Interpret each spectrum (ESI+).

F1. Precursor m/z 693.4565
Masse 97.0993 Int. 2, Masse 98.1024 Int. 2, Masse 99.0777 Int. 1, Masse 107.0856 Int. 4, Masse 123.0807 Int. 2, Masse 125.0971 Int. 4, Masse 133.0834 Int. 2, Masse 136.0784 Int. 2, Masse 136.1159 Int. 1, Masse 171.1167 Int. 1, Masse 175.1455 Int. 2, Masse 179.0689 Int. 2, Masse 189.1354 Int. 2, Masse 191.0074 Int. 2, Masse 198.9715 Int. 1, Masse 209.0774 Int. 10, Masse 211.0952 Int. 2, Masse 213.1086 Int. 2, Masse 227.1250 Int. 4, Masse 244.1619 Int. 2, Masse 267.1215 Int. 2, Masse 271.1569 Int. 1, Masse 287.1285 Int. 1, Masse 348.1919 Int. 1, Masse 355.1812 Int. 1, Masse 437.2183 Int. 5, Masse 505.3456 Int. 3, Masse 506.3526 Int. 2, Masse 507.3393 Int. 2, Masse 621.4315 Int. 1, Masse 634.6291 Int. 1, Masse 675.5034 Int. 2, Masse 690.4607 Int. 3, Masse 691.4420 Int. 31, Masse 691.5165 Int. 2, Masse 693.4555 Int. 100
Composition C37H66NaO10+; not identified further. A better scan would help confirm this. tR 473 s.

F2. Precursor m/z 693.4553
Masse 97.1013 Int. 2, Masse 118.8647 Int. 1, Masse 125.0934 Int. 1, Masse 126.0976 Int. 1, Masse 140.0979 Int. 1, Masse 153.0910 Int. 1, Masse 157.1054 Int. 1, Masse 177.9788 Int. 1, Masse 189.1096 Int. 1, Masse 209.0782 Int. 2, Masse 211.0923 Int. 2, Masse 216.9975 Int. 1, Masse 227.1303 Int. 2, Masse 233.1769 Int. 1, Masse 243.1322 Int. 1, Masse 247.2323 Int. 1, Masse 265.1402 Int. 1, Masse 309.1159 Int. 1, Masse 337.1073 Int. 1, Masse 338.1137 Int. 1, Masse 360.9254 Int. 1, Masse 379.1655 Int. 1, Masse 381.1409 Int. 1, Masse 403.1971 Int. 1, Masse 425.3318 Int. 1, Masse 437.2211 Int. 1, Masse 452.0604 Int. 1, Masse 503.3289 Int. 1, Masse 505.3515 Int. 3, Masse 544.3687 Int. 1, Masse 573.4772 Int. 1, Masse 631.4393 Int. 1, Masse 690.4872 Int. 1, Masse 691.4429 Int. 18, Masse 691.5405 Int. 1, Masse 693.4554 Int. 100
Composition C37H66NaO10+; not identified further. A better scan would help confirm this. tR 474 s.

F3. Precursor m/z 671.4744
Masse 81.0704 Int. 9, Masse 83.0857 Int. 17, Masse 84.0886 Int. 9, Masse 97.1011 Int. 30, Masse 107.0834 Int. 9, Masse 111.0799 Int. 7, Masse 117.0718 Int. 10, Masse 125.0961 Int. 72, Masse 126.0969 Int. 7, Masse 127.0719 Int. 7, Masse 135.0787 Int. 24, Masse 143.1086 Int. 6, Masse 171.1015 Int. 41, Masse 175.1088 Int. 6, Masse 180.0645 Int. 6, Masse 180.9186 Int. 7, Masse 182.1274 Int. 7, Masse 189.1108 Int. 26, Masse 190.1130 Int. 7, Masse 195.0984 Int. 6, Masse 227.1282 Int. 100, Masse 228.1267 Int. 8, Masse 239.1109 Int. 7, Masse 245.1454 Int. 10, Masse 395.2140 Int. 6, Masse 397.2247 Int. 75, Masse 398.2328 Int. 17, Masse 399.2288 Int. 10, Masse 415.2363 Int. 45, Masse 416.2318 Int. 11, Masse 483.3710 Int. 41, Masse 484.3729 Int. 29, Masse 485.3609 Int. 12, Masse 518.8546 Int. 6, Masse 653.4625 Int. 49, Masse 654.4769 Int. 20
Best ion formula, uncertain: C37H67O10+. This ion alone may not settle the call. tR 475 s.

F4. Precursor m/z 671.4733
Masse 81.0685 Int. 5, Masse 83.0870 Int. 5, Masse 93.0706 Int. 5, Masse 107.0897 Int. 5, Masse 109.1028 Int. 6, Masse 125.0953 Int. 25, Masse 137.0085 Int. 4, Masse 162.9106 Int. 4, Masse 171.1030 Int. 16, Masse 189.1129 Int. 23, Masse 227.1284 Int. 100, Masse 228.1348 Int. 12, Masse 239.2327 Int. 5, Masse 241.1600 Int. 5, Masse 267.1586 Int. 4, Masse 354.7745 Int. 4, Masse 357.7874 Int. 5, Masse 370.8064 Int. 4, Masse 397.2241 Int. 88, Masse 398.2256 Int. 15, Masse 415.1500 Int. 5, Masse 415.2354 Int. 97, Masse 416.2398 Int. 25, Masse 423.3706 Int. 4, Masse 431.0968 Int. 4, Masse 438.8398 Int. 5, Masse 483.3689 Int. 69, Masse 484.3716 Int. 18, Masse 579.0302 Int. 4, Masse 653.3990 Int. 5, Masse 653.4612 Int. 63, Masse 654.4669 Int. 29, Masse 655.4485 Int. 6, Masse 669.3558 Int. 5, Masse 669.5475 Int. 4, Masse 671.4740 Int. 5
Best ion formula, uncertain: C37H67O10+. tR 476 s.
Assigned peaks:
  93.0706 C7H9+
  125.0953 C8H13O+
  189.1129 C9H17O4+
  227.1284 C12H19O4+
  267.1586 C15H23O4+
  483.3689 C28H51O6+
  653.4612 C37H65O9+ (H2O lost)
  671.4740 C37H67O10+ precursor

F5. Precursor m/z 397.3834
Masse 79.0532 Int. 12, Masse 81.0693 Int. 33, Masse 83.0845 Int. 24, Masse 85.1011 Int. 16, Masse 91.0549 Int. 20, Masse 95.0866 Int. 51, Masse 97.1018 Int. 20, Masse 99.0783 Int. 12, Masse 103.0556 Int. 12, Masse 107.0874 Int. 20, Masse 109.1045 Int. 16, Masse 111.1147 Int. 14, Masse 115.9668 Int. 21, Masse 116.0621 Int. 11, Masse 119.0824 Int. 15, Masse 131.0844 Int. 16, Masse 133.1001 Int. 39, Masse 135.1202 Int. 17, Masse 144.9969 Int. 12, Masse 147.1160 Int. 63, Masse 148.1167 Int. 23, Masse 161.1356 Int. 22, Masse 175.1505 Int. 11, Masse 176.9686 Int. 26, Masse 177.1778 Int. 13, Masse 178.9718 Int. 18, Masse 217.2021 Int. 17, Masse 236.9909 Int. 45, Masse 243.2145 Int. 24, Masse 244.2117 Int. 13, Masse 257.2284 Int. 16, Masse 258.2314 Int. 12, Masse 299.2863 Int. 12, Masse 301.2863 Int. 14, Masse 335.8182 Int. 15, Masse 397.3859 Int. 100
Small ions: 97.1018 C7H13+, 91.0549 C7H7+, 85.1011 C6H13+, 81.0693 C6H9+. Possible markers: 91.0549 (benzyl or tropylium). tR 478 s.

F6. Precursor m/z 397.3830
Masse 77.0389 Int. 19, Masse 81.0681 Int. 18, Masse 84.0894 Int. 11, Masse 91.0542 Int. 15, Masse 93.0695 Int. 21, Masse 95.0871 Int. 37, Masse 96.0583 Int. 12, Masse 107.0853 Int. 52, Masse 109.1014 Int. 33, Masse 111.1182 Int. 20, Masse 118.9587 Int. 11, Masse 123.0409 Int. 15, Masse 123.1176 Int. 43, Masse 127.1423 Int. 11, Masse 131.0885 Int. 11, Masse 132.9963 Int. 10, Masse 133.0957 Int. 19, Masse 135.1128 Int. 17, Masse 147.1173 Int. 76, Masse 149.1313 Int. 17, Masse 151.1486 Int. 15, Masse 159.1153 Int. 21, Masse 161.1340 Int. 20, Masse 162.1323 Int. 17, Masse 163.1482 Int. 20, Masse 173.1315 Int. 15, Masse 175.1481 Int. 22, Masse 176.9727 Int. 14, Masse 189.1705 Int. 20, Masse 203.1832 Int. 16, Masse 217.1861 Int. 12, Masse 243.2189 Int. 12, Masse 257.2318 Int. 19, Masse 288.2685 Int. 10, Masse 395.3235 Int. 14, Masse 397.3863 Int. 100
Small ions: 163.1482 C12H19+, 151.1486 C11H19+, 147.1173 C11H15+, 135.1128 C5H15N2O2+, 109.1014 C8H13+, 107.0853 C8H11+, 93.0695 C7H9+, 91.0542 C7H7+, 77.0389 C6H5+. Possible markers: 91.0542 (benzyl or tropylium). tR 479 s.

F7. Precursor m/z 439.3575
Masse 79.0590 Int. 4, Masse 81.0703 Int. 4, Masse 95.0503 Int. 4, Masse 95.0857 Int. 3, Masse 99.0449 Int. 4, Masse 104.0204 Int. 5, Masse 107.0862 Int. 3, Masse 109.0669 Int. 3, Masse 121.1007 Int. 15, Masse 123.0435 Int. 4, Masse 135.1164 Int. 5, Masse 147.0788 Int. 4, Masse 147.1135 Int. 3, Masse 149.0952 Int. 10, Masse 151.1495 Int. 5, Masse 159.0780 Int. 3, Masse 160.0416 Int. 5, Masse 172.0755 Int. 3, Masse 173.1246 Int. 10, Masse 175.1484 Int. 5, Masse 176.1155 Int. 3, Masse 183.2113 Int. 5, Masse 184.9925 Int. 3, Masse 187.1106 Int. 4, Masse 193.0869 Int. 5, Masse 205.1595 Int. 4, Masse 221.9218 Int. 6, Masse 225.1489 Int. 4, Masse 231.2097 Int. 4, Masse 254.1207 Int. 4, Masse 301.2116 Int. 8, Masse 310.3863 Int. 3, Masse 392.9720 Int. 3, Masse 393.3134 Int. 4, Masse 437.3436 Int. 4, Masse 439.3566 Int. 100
Best ion formula, uncertain: C30H47O2+. tR 479 s.

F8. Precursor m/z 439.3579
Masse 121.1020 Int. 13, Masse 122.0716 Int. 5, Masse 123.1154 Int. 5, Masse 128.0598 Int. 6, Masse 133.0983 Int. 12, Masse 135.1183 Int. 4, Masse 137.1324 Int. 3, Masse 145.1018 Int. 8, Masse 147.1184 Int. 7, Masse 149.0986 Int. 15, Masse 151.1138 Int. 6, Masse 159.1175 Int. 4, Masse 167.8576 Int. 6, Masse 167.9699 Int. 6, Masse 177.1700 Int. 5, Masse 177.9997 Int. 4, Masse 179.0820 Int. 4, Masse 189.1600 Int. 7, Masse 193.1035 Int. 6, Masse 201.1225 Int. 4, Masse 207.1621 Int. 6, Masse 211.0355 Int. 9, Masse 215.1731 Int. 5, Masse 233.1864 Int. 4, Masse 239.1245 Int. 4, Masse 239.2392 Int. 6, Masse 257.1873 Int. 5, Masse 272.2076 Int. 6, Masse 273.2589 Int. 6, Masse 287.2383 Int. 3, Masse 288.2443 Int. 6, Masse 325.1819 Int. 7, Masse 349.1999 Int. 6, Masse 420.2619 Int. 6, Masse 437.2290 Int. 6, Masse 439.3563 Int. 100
Best ion formula, uncertain: C30H47O2+. tR 480 s.

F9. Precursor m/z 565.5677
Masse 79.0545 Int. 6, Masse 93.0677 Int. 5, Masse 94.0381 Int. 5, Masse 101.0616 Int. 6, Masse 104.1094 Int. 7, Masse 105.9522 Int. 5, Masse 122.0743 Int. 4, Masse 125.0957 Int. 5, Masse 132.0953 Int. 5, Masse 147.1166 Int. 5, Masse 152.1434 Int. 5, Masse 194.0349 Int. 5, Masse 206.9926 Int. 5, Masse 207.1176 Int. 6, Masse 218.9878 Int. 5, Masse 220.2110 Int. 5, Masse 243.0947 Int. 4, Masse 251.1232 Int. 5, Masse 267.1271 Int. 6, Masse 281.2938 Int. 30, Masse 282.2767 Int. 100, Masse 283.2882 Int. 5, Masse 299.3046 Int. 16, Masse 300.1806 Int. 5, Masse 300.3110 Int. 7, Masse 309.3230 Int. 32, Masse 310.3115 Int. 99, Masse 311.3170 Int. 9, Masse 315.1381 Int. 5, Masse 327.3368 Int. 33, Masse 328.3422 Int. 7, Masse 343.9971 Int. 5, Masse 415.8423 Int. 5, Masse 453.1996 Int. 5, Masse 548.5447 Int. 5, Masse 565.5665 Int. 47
Composition C36H73N2O2+; not identified further. A better scan would help confirm this. tR 481 s.

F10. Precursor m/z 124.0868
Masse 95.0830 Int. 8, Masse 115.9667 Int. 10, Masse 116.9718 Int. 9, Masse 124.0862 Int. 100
Best ion formula, uncertain: C6H10N3+. tR 483 s.

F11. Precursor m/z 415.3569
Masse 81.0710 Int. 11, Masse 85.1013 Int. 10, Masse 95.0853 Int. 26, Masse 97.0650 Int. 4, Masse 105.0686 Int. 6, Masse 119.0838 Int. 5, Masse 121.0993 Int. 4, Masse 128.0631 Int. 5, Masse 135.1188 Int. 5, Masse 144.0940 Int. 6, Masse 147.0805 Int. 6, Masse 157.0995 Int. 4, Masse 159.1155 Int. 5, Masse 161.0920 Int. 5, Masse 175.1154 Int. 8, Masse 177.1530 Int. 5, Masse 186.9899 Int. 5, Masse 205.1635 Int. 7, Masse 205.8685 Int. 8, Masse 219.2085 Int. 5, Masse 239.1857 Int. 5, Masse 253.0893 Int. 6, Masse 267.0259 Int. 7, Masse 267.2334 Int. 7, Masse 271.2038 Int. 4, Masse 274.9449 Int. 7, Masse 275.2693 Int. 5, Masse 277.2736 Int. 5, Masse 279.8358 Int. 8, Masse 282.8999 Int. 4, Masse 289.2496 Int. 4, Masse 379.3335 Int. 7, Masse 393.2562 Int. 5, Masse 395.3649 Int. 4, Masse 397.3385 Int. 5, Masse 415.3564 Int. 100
Best ion formula, uncertain: C28H47O2+. tR 485 s.

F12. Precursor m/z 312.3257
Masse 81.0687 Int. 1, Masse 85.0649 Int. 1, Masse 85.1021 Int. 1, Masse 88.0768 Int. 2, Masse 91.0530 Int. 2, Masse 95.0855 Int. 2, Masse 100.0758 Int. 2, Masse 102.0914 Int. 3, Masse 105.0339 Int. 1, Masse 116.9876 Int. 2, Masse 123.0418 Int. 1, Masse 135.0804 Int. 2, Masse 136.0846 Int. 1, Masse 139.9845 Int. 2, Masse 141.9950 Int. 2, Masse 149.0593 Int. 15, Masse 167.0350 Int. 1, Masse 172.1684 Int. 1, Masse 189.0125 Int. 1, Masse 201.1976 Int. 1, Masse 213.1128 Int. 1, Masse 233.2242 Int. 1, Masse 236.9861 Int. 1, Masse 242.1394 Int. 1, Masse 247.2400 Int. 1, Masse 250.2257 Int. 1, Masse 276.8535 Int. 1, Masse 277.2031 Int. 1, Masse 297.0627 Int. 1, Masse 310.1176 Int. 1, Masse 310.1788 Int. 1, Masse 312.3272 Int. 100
Composition C20H42NO+; not identified further. A better scan would help confirm this. tR 485 s.

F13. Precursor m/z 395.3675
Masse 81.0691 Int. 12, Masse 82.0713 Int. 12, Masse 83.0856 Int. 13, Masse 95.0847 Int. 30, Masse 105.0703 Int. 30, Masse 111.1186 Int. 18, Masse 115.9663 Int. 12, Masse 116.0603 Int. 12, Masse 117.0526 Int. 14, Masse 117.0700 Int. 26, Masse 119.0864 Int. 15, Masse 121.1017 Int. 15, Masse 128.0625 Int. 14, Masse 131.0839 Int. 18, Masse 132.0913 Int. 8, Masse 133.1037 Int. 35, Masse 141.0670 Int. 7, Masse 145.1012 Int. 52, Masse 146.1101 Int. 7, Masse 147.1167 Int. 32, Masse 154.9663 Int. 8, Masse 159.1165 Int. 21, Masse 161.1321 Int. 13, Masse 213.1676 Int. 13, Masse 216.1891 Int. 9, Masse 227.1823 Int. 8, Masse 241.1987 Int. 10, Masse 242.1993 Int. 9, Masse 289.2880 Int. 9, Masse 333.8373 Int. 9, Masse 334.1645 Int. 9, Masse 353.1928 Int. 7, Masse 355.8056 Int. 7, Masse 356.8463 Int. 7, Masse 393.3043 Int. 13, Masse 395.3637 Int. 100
Small ions: 161.1321 C12H17+, 159.1165 C12H15+, 147.1167 C11H15+, 145.1012 C11H13+, 121.1017 C9H13+, 117.0700 C9H9+, 105.0703 C8H9+, 83.0856 C6H11+. tR 486 s.

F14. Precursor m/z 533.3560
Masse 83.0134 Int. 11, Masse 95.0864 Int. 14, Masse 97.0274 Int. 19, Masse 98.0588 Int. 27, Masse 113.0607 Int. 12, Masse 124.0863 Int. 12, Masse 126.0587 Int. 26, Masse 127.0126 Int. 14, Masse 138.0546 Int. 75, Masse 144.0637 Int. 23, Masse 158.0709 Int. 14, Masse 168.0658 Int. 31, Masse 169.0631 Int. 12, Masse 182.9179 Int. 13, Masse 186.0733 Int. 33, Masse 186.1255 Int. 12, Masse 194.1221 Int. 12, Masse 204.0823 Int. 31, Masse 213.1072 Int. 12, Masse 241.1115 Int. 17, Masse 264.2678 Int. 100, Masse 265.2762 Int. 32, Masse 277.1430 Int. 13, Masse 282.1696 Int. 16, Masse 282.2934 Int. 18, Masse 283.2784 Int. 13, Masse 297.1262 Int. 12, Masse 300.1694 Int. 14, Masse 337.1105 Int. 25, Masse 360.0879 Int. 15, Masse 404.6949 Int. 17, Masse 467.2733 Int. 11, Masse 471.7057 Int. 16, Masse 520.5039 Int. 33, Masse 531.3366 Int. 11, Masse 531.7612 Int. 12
Small ions: 168.0658 C8H10NO3+, 158.0709 C9H8N3+, 83.0134 C4H3O2+. tR 487 s.

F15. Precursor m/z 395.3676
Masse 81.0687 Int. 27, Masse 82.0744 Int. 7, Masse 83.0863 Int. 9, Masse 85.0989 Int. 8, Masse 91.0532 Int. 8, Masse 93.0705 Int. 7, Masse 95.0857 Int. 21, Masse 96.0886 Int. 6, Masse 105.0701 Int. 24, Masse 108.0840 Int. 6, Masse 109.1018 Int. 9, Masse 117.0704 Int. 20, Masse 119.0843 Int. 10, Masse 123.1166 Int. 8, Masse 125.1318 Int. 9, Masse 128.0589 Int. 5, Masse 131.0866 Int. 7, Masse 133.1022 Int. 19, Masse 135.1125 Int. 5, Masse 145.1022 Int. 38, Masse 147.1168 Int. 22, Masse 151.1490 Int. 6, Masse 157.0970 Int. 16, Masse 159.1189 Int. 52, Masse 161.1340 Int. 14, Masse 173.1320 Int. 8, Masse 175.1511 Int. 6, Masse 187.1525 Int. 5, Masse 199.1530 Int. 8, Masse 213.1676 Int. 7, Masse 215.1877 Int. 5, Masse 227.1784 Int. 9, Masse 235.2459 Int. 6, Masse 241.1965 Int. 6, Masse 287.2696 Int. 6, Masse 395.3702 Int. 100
Small ions: 173.1320 C13H17+, 157.0970 C7H13N2O2+, 147.1168 C11H15+, 135.1125 C5H15N2O2+, 123.1166 C9H15+, 117.0704 C9H9+, 109.1018 C8H13+, 105.0701 C8H9+, 95.0857 C7H11+, 93.0705 C7H9+. tR 487 s.

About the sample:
Sample origin: Homo sapiens
Acquired on: maXis
Study design: Longitudinal fecal metabolomics of human infant stool samples collected at about months of age. The design is observational, with sample groups such as delivery mode (C-section or vaginal) and recent antibiotic use.
Run details: treatment: antibiotic use within <6 months; material: stool; clinical group: born by C-section; extract: 90% EtOH
Study: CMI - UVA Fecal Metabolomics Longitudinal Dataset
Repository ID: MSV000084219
